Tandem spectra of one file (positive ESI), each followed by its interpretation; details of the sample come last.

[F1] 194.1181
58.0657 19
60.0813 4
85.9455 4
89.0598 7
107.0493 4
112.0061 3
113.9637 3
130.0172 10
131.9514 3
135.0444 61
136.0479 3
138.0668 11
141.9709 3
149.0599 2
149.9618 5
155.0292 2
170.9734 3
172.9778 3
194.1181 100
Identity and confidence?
Ion C11H16NO2+, likely [M+H]+ of C11H15NO2; structure open. Retention time: 2.4 min.
Ranked candidates: Butyl 4-aminobenzoate, CCCCOC(=O)c1ccc(N)cc1 as [M+H]+, p=0.07 | (3-formyl-4-hydroxyphenyl)methyl-trimethylazanium, C[N+](C)(C)Cc1ccc(O)c(C=O)c1 as [M]+, p=0.04 | not listed, p=0.89
Peak formulas, by exact mass: m/z 58.0657 C3H8N+ (C8H8O2 lost) | m/z 60.0813 C3H10N+ (C8H6O2 lost) | m/z 107.0493 C7H7O+ (C4H9NO lost) | m/z 135.0444 C8H7O2+ (C3H9N lost) | m/z 138.0668 C8H10O2+• | m/z 149.0599 C9H9O2+ (C2H7N lost) | m/z 194.1181 C11H16NO2+ (precursor)

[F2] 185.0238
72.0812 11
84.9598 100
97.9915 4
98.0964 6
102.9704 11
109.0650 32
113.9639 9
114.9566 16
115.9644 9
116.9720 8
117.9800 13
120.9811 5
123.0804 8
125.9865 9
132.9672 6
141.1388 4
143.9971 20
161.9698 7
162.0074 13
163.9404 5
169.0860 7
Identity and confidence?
Likely inorganic or metal-containing ion. Retention time: 2.4 min.

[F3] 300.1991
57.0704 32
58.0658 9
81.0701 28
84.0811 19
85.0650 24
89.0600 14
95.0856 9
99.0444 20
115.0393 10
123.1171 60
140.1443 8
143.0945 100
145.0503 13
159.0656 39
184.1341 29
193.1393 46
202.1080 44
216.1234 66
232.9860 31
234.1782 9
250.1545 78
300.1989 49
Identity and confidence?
Small ions: 123.1171 C9H15+, 99.0444 C5H7O2+, 95.0856 C7H11+, 89.0600 C4H9O2+, 85.0650 C5H9O+, 84.0811 C5H10N+, 81.0701 C6H9+, 58.0658 C3H8N+, 57.0704 C4H9+. No formula scored well. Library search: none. Retention time: 2.4 min.

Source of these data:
Species: Homo sapiens
Acquired on: Q Exactive
Study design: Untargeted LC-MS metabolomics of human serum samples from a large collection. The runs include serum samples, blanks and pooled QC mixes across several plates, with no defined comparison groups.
Run details: material: serum
Data set: U19 T1000 Serum Untargeted Metabolomics
Repository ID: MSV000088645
